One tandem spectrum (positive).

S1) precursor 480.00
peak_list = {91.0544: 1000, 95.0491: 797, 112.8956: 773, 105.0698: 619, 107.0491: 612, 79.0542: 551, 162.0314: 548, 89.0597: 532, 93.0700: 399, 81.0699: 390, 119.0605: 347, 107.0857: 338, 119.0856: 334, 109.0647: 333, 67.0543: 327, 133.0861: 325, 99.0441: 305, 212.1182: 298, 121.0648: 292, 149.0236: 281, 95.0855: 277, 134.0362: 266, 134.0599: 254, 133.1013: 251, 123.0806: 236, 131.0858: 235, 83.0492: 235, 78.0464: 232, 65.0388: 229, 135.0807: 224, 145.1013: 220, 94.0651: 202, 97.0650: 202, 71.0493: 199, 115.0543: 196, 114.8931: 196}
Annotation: Likely inorganic or metal-containing ion. This scan alone may not settle the call. Eluted at 8.0 min.

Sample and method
Organism listed for the study: Water
Material: river water passive sampler extract
Method: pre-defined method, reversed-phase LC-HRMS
Tags: Network
